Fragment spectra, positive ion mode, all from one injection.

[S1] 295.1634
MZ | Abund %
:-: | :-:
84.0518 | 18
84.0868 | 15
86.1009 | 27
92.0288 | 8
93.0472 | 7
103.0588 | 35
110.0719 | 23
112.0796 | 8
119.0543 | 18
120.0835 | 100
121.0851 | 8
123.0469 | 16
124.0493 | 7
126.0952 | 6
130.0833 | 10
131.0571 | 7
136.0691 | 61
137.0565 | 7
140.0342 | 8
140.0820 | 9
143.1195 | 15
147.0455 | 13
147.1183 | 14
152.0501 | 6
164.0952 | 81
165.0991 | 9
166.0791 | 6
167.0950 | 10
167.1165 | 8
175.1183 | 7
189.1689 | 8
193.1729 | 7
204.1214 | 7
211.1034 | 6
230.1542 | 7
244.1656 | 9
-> Ion formula probably C15H23N2O4+. Much of the strong signal is not assigned to this ion. Retention 2.5 min.

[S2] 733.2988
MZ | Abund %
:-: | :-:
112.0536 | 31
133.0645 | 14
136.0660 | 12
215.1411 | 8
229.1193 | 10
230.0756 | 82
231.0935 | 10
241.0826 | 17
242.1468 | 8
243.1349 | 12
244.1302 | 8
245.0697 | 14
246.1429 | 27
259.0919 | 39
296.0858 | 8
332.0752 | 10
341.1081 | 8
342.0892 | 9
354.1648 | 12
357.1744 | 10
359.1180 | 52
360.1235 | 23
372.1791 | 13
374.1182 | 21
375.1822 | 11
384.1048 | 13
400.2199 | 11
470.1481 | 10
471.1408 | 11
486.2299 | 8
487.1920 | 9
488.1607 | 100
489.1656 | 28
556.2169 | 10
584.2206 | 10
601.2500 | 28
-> Ion formula probably C28H45N8O15+. Estimated probability 0.52. Retention 2.4 min.

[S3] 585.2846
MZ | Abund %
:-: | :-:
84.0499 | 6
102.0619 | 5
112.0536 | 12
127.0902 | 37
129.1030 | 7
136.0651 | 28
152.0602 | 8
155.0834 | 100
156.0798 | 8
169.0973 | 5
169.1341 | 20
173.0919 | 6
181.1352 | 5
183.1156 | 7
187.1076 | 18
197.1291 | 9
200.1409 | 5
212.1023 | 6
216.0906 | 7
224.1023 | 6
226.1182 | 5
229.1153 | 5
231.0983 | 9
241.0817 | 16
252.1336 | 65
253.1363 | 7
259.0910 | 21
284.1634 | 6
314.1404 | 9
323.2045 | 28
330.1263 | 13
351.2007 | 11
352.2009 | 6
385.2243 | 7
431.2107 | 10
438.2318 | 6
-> Ion formula probably C25H41N6O10+. A better scan would help confirm this. Estimated probability 0.72. Retention 2.6 min.
Structure candidates for C25H40N6O10 [M+H]+, most likely first: 12% CC(C)C(NC(=O)C1CCCN1C(=O)C1CCCN1C(=O)CN)C(=O)NC(CO)C(=O)NC(CCC(=O)O)C(=O)O (in silico) | 88% something else

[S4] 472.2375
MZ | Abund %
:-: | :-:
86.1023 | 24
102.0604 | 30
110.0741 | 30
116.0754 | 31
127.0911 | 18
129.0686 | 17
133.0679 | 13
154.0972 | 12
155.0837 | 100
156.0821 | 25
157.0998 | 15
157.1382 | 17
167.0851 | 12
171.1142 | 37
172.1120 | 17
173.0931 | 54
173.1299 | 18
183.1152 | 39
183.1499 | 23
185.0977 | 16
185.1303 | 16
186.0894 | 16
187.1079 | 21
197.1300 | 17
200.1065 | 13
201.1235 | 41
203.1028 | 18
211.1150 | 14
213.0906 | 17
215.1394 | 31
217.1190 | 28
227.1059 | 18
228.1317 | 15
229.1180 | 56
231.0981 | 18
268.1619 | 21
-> Small ions: 172.1120 C12H14N+, 154.0972 C7H12N3O+. No confident formula. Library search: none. Retention 2.6 min.

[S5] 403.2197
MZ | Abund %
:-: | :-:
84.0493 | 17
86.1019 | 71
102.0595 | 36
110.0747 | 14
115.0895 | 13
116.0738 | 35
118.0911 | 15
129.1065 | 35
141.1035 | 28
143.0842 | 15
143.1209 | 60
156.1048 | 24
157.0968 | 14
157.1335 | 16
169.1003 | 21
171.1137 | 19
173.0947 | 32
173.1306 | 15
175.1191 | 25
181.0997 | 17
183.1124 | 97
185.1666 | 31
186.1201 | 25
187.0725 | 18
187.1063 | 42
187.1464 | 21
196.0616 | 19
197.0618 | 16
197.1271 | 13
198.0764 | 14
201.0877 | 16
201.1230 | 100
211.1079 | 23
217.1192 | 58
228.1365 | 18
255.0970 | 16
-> Small ions: 157.1335 C8H17N2O+. No confident formula. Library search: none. Retention 2.7 min.

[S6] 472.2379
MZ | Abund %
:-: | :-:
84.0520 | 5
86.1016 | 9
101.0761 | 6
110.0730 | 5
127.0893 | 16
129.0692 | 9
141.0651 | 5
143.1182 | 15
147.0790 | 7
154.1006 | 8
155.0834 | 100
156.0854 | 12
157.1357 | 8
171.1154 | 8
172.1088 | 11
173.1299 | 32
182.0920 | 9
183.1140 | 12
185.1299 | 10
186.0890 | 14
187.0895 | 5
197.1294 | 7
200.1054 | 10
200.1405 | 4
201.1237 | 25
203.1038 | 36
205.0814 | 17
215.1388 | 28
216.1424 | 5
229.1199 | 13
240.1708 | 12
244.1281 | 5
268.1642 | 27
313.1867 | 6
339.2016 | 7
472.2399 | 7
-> Ion formula probably C20H34N5O8+. The call may need more than this one scan. Estimated probability 0.57. Retention 2.6 min.

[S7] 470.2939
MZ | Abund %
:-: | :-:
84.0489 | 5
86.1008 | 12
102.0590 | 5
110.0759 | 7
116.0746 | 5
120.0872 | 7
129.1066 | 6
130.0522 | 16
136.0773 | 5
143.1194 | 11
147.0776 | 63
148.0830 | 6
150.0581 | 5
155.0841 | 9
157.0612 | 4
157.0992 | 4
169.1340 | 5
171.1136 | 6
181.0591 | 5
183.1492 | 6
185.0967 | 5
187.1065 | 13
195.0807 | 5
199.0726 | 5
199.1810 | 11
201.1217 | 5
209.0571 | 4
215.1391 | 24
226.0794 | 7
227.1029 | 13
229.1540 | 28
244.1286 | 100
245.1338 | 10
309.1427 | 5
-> Ion formula probably C21H44NO10+. The call may need more than this one scan. Much of the strong signal is not assigned to this ion. Retention 2.8 min.

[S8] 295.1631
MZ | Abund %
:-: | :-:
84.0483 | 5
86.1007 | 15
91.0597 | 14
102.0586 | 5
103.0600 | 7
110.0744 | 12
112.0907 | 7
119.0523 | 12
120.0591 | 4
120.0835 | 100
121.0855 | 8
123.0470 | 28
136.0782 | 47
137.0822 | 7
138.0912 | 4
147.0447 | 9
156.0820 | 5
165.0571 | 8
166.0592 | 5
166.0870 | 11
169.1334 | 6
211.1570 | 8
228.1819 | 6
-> C15H23N2O4+; most likely C15H22N2O4 as [M+H]+. No structure assigned. Much of the strong signal is not assigned to this ion. Retention 2.6 min.

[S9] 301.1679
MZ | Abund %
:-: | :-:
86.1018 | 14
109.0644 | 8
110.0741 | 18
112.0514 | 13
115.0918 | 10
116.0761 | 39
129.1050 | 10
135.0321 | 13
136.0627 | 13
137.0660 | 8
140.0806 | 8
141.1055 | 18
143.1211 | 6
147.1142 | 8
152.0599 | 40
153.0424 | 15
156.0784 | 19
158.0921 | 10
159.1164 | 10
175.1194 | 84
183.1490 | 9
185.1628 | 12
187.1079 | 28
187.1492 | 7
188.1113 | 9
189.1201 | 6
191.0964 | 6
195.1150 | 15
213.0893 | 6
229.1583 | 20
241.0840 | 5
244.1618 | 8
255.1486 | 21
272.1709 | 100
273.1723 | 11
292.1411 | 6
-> Small ions: 159.1164 C12H15+, 158.0921 C6H12N3O2+. No confident formula. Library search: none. Retention 2.4 min.

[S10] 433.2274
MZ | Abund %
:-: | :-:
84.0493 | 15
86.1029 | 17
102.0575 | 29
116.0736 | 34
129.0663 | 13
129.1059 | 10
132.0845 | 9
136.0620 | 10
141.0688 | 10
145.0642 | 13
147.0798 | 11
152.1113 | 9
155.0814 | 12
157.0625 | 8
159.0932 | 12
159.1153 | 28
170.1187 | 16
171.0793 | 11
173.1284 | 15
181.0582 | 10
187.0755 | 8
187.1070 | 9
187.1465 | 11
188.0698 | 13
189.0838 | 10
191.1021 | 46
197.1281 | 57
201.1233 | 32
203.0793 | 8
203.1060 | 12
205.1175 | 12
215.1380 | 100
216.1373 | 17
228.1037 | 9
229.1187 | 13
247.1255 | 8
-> Small ions: 136.0620 C5H6N5+, 129.0663 C5H9N2O2+. No confident formula. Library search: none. Retention 2.4 min.

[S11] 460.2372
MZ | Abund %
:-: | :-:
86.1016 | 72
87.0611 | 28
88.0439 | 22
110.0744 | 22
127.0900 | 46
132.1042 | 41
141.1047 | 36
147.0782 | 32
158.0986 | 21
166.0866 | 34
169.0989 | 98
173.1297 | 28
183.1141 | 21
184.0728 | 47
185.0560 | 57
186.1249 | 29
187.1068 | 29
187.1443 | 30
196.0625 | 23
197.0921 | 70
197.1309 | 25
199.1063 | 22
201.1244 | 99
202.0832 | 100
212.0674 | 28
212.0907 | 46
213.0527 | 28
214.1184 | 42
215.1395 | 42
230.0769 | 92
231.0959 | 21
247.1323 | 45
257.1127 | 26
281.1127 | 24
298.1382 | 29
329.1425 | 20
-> No confident formula. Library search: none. Retention 2.7 min.

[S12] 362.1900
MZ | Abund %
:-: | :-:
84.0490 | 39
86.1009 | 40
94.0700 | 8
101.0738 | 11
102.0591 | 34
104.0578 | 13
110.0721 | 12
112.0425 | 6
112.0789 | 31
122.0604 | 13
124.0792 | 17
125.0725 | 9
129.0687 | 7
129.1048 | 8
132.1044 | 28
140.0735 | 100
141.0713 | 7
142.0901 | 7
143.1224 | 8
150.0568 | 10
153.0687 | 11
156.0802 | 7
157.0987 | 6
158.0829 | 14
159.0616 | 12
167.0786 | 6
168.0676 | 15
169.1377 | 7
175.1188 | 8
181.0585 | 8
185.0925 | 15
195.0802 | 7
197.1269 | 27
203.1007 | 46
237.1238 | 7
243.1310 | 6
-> Ion formula C15H28N3O7+; adduct and structure open. A better scan would help confirm this. Much of the strong signal is not assigned to this ion. Retention 2.5 min.

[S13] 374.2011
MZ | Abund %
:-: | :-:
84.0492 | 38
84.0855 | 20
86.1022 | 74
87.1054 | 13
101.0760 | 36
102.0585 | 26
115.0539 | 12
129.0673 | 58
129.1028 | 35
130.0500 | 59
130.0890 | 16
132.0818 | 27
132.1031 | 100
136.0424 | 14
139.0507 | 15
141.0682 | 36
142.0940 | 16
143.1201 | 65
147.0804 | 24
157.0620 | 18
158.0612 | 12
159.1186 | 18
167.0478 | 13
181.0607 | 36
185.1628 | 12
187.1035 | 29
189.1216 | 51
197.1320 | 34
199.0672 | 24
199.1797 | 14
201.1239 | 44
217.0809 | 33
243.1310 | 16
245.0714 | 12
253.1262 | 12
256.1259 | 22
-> Ion formula probably C15H28N5O6+. Retention 2.4 min.

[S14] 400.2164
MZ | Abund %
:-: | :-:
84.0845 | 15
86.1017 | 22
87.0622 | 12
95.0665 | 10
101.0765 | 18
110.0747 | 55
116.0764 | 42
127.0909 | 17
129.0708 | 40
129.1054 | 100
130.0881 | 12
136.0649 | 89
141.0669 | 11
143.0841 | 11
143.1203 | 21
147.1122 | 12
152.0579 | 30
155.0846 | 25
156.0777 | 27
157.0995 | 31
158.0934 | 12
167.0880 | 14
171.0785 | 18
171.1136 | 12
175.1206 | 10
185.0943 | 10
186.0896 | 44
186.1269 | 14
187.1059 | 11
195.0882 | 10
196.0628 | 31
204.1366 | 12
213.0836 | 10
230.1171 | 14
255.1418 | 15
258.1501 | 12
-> Small ions: 147.1122 C6H15N2O2+, 129.0708 C10H9+. No confident formula. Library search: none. Retention 2.5 min.

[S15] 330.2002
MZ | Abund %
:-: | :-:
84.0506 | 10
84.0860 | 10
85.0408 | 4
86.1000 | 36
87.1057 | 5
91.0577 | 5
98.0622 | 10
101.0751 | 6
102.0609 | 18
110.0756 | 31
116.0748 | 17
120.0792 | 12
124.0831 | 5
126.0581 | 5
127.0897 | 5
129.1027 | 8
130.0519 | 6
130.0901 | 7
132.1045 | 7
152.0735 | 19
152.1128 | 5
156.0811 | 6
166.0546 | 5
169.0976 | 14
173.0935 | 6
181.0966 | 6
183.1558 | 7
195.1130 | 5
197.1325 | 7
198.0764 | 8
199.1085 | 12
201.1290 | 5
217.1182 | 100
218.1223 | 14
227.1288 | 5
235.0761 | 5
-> Ion formula probably C15H28N3O5+. Retention 2.5 min.

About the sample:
Organism: Mus musculus
Acquired on: maXis 4G
Preparation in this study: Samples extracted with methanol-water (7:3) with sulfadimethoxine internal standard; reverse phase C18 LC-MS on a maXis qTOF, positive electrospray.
Sample metadata: material: jejunum; treatment: taurocholic acid gavage; extract: methanol-water (7:3)
Dataset: Bile acids gavage experiment
